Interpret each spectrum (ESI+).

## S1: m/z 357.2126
[70.065,100] [C4H8N+]; [244.129,42] [C10H18N3O4+]; [86.096,24] [C5H12N+]; [147.076,22] [C5H11N2O3+]; [357.212,22] [C16H29N4O5+ (precursor)];
[84.081,14] [C5H10N+]; [130.050,14] [C5H8NO3+]; [129.102,12] [C6H13N2O+]; [84.044,9] [C4H6NO+]; [72.081,8] [C4H10N+];
[211.144,7] [C11H19N2O2+]; [110.071,7] [C5H8N3+]; [183.149,7] [C10H19N2O+]; [69.070,5] [C5H9+]; [83.060,4] [C4H7N2+];
[339.202,4]; [227.102,4]; [95.086,4]; [67.054,4]; [81.070,3];
[132.102,3]; [55.055,3]; [130.086,3]; [339.290,3]; [247.241,3];
[265.251,3]; [98.060,3]; [121.101,3]
Interpretation: [M+H]+ of C16H28N4O5; a weak lead is Ile-Pro-Gln, CCC(C)C(N)C(=O)N1CCCC1C(=O)NC(CCC(N)=O)C(=O)O or something close to it. Retention 0.8 min.
Possible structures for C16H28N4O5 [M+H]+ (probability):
- Leu-Pro-Gln, CC(C)CC(N)C(=O)N1CCCC1C(=O)NC(CCC(N)=O)C(=O)O 24%
- Ile-Pro-Gln, CCC(C)C(N)C(=O)N1CCCC1C(=O)NC(CCC(N)=O)C(=O)O 15%
- none of these 61%

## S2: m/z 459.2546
[70.065,100] [C4H8N+]; [86.096,87] [C5H12N+]; [84.044,86] [C4H6NO+]; [72.081,56] [C4H10N+]; [180.088,53] [C7H10N5O+];
[242.149,51] [C11H20N3O3+]; [260.160,48] [C11H22N3O4+]; [84.081,45] [C5H10N+]; [89.071,35] [C3H9N2O+]; [200.103,35] [C8H14N3O3+];
[101.071,31] [C4H9N2O+]; [129.102,30] [C6H13N2O+]; [243.133,28] [C11H19N2O4+]; [83.060,20] [C4H7N2+]; [132.102,19] [C6H14NO2+];
[110.071,16] [C5H8N3+]; [328.160,16]; [183.076,16] [C8H11N2O3+]; [87.055,9] [C3H7N2O+]; [186.087,8] [C7H12N3O3+];
[129.066,8] [C5H9N2O2+]; [166.050,8] [C8H8NO3+]; [459.250,7]; [169.061,6] [C7H9N2O3+]; [214.118,6] [C9H16N3O3+];
[141.066,5] [C6H9N2O2+]; [136.075,5] [C8H10NO+]; [197.129,5] [C10H17N2O2+]
Interpretation: Likely formula C19H34N6O7 ([M+H]+, ion C19H35N6O7+). Retention 0.8 min.

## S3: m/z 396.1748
[120.081,100] [C8H10N+]; [70.065,36] [C4H8N+]; [136.076,35] [C8H10NO+]; [72.081,35] [C4H10N+]; [74.060,34] [C3H8NO+];
[110.071,33] [C5H8N3+]; [86.096,32] [C5H12N+]; [84.044,27] [C4H6NO+]; [249.124,23]; [84.081,22] [C5H10N+];
[231.096,16]; [56.050,15] [C3H6N+]; [129.102,15] [C6H13N2O+]; [102.055,14] [C4H8NO2+]; [277.118,14] [C14H17N2O4+];
[140.071,11] [C7H10NO2+]; [166.086,11] [C9H12NO2+]; [88.039,10] [C3H6NO2+]; [156.077,10] [C6H10N3O2+]; [203.103,8] [C8H15N2O4+];
[148.061,8] [C5H10NO4+]; [176.107,7] [C11H14NO+]; [91.054,5] [C7H7+]; [187.108,5] [C8H15N2O3+]; [221.129,4] [C12H17N2O2+];
[101.071,4] [C4H9N2O+]; [213.087,4] [C9H13N2O4+]; [130.050,4]
Interpretation: [M+H]+ of C18H25N3O7; a weak lead is Val-Asp-Tyr, CC(C)C(N)C(=O)NC(CC(=O)O)C(=O)NC(Cc1ccc(O)cc1)C(=O)O or something close to it. Class: Polypeptides. Retention 1.3 min.
Possible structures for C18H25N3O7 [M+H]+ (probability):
- Val-Asp-Tyr, CC(C)C(N)C(=O)NC(CC(=O)O)C(=O)NC(Cc1ccc(O)cc1)C(=O)O 28%
- none of these 72%

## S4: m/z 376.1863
[70.065,100] [C4H8N+]; [376.186,33] [C19H26N3O5+ (precursor)]; [279.134,22] [C14H19N2O4+ (loss of C5H7NO)]; [86.096,9] [C5H12N+]; [136.076,7] [C8H10NO+];
[84.081,6] [C5H10N+]; [84.044,6] [C4H6NO+]; [72.081,6] [C4H10N+]; [98.060,6] [C5H8NO+]; [90.055,6] [C3H8NO2+];
[110.071,5] [C5H8N3+]; [129.102,5] [C6H13N2O+]; [213.122,4]; [116.071,3]; [201.124,3];
[261.124,2]; [113.059,2]; [120.081,2]; [126.055,2]; [102.055,2];
[195.113,2]; [233.128,2]
Interpretation: [M+H]+ of C19H25N3O5; a weak lead is Pro-Pro-Tyr, O=C(O)C(Cc1ccc(O)cc1)NC(=O)C1CCCN1C(=O)C1CCCN1 or something close to it. Retention 1.7 min.
Possible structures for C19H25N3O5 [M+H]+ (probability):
- Pro-Pro-Tyr, O=C(O)C(Cc1ccc(O)cc1)NC(=O)C1CCCN1C(=O)C1CCCN1 69%
- none of these 31%

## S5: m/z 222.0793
[162.058,100] [C6H12NO2S+ (loss of C2H4O2)]; [198.969,67]; [58.995,54] [C2H3S+]; [104.070,38] [C4H10NO2+]; [222.079,32] [C8H16NO4S+ (precursor)];
[70.065,30] [C4H8N+]; [86.990,27] [C3H3OS+]; [86.096,26] [C5H12N+]; [102.037,24] [C4H8NS+]; [85.011,23] [C4H5S+];
[138.055,22] [C7H8NO2+ (loss of CH8O2S)]; [119.016,21] [C4H7O2S+]; [84.081,19] [C5H10N+]; [110.060,19] [C6H8NO+]; [72.081,16] [C4H10N+];
[90.091,15] [C4H12NO+]; [176.071,14]; [82.065,14] [C5H8N+]; [148.112,12]; [56.050,12] [C3H6N+];
[165.064,11]; [91.054,11] [C7H7+]; [67.054,11] [C5H7+]; [216.979,11]; [194.118,11];
[58.065,10] [C3H8N+]; [95.049,9] [C6H7O+]; [176.107,6]
Interpretation: Best ion formula, uncertain: C8H16NO4S+. Retention 1.9 min.

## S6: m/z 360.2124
[70.065,100] [C4H8N+]; [72.081,69] [C4H10N+]; [86.096,44] [C5H12N+]; [229.118,25] [C10H17N2O4+]; [201.123,20] [C9H17N2O3+];
[84.044,13] [C4H6NO+]; [120.081,11] [C8H10N+]; [132.102,10] [C6H14NO2+]; [84.081,10] [C5H10N+]; [102.055,9] [C4H8NO2+];
[243.133,8] [C11H19N2O4+]; [247.110,8]; [129.102,7] [C6H13N2O+]; [263.139,6] [C14H19N2O3+ (loss of C2H11NO3)]; [116.070,6] [C5H10NO2+];
[55.054,6] [C4H7+]; [197.128,5] [C10H17N2O2+]; [110.071,5] [C5H8N3+]; [183.113,5] [C9H15N2O2+]; [229.153,5];
[56.050,5] [C3H6N+]; [217.133,4] [C13H17N2O+]; [183.149,4] [C10H19N2O+]; [245.128,4] [C14H17N2O2+]; [87.100,4];
[104.053,4]; [211.144,4]; [213.123,3]
Interpretation: Likely formula C16H29N3O6 ([M+H]+, ion C16H30N3O6+). Retention 2.2 min.
Possible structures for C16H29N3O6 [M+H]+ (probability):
- Val-Glu-Ile, CCC(C)C(NC(=O)C(CCC(=O)O)NC(=O)C(N)C(C)C)C(=O)O 7%
- Glu-Val-Ile, CCC(C)C(NC(=O)C(NC(=O)C(N)CCC(=O)O)C(C)C)C(=O)O 3%
- none of these 90%

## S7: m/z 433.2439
[70.065,100] [C4H8N+]; [86.096,30] [C5H12N+]; [120.081,25] [C8H10N+]; [433.244,16] [C22H33N4O5+ (precursor)]; [320.160,14] [C16H22N3O4+];
[155.081,10] [C7H11N2O2+]; [127.086,9] [C6H11N2O+]; [72.081,7] [C4H10N+]; [302.149,5] [C16H20N3O3+]; [188.070,5] [C11H10NO2+];
[116.070,5] [C5H10NO2+]; [84.081,5] [C5H10N+]; [211.144,5] [C11H19N2O2+]; [205.097,5] [C11H13N2O2+]; [183.149,4] [C10H19N2O+];
[159.091,4] [C10H11N2+]; [217.133,4] [C13H17N2O+]; [110.071,4] [C5H8N3+]; [263.139,4]; [223.107,3];
[129.102,3]; [201.123,3]; [146.060,3]; [84.044,3]; [104.053,2];
[56.050,2]; [98.060,2]; [170.060,2]
Interpretation: Best ion formula, uncertain: C22H33N4O5+. Retention 2.3 min.

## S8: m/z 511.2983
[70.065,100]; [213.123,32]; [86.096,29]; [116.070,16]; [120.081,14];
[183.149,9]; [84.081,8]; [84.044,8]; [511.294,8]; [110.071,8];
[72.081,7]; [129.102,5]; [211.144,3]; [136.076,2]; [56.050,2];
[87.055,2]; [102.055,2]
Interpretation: Tentative formulas, best first: C30H43N2O3S+ (score 0.18, explains 93%). Small ions: 129.102 C6H13N2O+, 120.081 C8H10N+, 116.070 C5H10NO2+, 110.071 C5H8N3+, 86.096 C5H12N+, 84.081 C5H10N+, 84.044 C4H6NO+, 72.081 C4H10N+, 70.065 C4H8N+. Retention 2.5 min.

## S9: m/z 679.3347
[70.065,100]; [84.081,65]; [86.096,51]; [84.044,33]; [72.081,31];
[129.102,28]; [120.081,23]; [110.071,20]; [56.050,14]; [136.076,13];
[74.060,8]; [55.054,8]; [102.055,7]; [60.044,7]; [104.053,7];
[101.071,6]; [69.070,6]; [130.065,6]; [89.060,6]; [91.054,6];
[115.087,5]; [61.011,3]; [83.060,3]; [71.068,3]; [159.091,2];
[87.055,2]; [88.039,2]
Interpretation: Small ions: 136.076 C8H10NO+, 130.065 C9H8N+, 129.102 C6H13N2O+, 120.081 C8H10N+, 110.071 C5H8N3+, 102.055 C4H8NO2+, 101.071 C4H9N2O+, 91.054 C7H7+, 89.060 C4H9O2+, 86.096 C5H12N+, 84.081 C5H10N+, 84.044 C4H6NO+, 74.060 C3H8NO+, 72.081 C4H10N+, 70.065 C4H8N+, 69.070 C5H9+, 60.044 C2H6NO+, 56.050 C3H6N+, 55.054 C4H7+. Retention 2.6 min.

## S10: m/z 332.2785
[60.045,100] [C2H6NO+]; [229.051,12]; [72.081,11] [C4H10N+]; [173.128,7]; [85.028,6] [C4H5O2+];
[201.123,6]; [67.054,5] [C5H7+]; [314.269,5] [C18H36NO3+ (loss of H2O)]; [74.060,4] [C3H8NO+]; [81.070,4] [C6H9+];
[86.096,4] [C5H12N+]; [233.149,3]; [228.048,3]; [95.085,3]; [296.258,3];
[128.107,3]; [55.055,2]; [83.049,2]; [275.056,2]; [79.054,2];
[69.070,2]
Interpretation: Likely formula C18H37NO4 ([M+H]+, ion C18H38NO4+). Retention 2.6 min.

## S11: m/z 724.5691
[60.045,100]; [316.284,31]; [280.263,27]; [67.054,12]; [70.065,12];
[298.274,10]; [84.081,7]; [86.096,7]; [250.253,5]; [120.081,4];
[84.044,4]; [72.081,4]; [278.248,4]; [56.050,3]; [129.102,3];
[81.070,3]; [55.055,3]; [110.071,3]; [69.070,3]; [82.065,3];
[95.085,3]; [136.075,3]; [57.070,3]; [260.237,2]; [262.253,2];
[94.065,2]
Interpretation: Tentative formulas, best first: C42H78NO8+ (score 0.51, explains 94%). If right, neutral C42H77NO8, [M+H]+. Assuming C42H78NO8+: fragment formulas: 316.284 C18H38NO3+, 298.274 C18H36NO2+, 280.263 C18H34NO+, 250.253 C17H32N+, 120.081 C8H10N+, 86.096 C5H12N+, 84.081 C5H10N+, 84.044 C4H6NO+, 70.065 C4H8N+, 67.054 C5H7+, 60.045 C2H6NO+. Retention 2.7 min.

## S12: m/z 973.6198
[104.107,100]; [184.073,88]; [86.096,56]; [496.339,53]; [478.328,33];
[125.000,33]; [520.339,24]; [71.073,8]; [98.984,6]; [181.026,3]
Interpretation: Small ions: 104.107 C5H14NO+, 86.096 C5H12N+. Retention 2.9 min.

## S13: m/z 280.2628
[280.263,100] [C18H34NO+ (precursor)]; [81.070,86] [C6H9+]; [95.085,84] [C7H11+]; [263.236,83] [C18H31O+ (loss of NH3)]; [69.070,67] [C5H9+];
[67.054,60] [C5H7+]; [55.054,54] [C4H7+]; [83.085,49] [C6H11+]; [245.226,48] [C18H29+ (loss of H2O + NH3)]; [109.101,47] [C8H13+];
[97.101,31] [C7H13+]; [123.117,24] [C9H15+]; [93.070,23] [C7H9+]; [121.101,21] [C9H13+]; [57.070,21] [C4H9+];
[133.101,16] [C10H13+]; [135.117,15] [C10H15+]; [107.085,15] [C8H11+]; [114.091,14] [C6H12NO+]; [147.117,14] [C11H15+];
[100.075,13] [C5H10NO+]; [105.070,13] [C8H9+]; [149.132,13] [C11H17+]; [165.164,12] [C12H21+]; [119.085,12] [C9H11+];
[79.054,12] [C6H7+]; [128.107,11] [C7H14NO+]; [91.054,11] [C7H7+]
Interpretation: A weak lead: FA 18:2 amide, C18H33NO, [M+H]+. Retention 3.2 min.

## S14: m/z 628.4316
[184.073,100] [C5H15NO4P+]; [104.107,98] [C5H14NO+]; [86.096,57] [C5H12N+]; [125.000,32] [C2H6O4P+]; [60.081,19] [C3H10N+];
[628.431,14] [C34H63NO7P+ (precursor)]; [71.073,7]; [98.984,5] [H4O4P+]; [610.421,3]
Interpretation: A weak lead: LPC 26:4, C34H62NO7P, [M+H]+. Retention 3.2 min.

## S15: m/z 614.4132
[104.107,100] [C5H14NO+]; [555.341,23] [C28H53NaO7P+ (loss of C3H9N)]; [86.096,21] [C5H12N+]; [614.414,14] [C31H62NNaO7P+ (precursor)]; [146.982,11] [C2H5NaO4P+];
[60.081,6] [C3H10N+]; [71.073,4]; [69.070,4]; [55.054,3]; [81.070,3];
[83.085,3]; [95.085,2]
Interpretation: A weak lead: LPC 23:1, C31H62NO7P, [M+Na]+. Retention 3.3 min.

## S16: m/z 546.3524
[104.107,100] [C5H14NO+]; [487.279,32] [C23H45NaO7P+ (loss of C3H9N)]; [546.352,24] [C26H54NNaO7P+ (precursor)]; [86.096,20] [C5H12N+]; [146.982,12] [C2H5NaO4P+];
[341.305,7] [C21H41O3+]; [60.081,5] [C3H10N+]; [57.070,5] [C4H9+]; [71.073,3]; [71.086,3];
[95.085,2]; [184.073,2]
Interpretation: Likely formula C26H54NO7P ([M+Na]+, ion C26H54NNaO7P+). Class: Glycerophospholipids. Retention 3.9 min.

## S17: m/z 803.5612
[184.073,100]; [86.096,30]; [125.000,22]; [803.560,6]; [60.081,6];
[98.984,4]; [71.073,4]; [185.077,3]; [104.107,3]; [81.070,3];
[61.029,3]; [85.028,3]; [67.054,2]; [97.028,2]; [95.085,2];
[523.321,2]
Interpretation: Small ions: 86.096 C5H12N+, 60.081 C3H10N+. Retention 4.0 min.

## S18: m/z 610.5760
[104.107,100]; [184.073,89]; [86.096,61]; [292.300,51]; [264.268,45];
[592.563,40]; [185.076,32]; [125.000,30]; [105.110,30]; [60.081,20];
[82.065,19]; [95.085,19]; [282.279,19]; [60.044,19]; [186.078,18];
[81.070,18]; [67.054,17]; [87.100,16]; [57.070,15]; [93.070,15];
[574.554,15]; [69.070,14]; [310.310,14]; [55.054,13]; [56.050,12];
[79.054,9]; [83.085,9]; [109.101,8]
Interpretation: Precursor loses 2 H2O to 574.554. Small ions: 109.101 C8H13+, 104.107 C5H14NO+, 95.085 C7H11+, 93.070 C7H9+, 86.096 C5H12N+, 83.085 C6H11+, 82.065 C5H8N+, 81.070 C6H9+, 79.054 C6H7+, 69.070 C5H9+, 67.054 C5H7+, 60.081 C3H10N+, 60.044 C2H6NO+, 57.070 C4H9+, 56.050 C3H6N+, 55.054 C4H7+. Retention 4.4 min.

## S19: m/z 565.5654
[282.279,100] [C18H36NO+]; [310.310,90] [C20H40NO+]; [281.295,29] [C18H37N2+]; [309.326,27] [C20H41N2+]; [299.305,24] [C18H39N2O+];
[327.336,20] [C20H43N2O+]; [565.566,18] [C36H73N2O2+ (precursor)]; [57.070,7] [C4H9+]; [293.303,7]; [292.300,6] [C20H38N+];
[71.085,4] [C5H11+]; [95.085,3]; [82.065,2]; [55.054,2]; [67.054,2]
Interpretation: Likely N-[2-(hexadecanoylamino)ethyl]octadecanamide, CCCCCCCCCCCCCCCCCC(=O)NCCNC(=O)CCCCCCCCCCCCCCC or a close isomer (C36H72N2O2, [M+H]+). Class: Fatty Acyls. Retention 4.5 min.
Possible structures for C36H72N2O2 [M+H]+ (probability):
- N-[2-(hexadecanoylamino)ethyl]octadecanamide, CCCCCCCCCCCCCCCCCC(=O)NCCNC(=O)CCCCCCCCCCCCCCC 73%
- none of these 27%

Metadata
Organism: Mus musculus
Instrument: Q Exactive
This injection: method: C8 reverse phase, positive ESI, Q Exactive Plus, ddMS2; stomach position: middle; time: 12 days; health: Chagas disease (infected); material: stomach tissue
Data set: Mice GIMap Stomach Positive
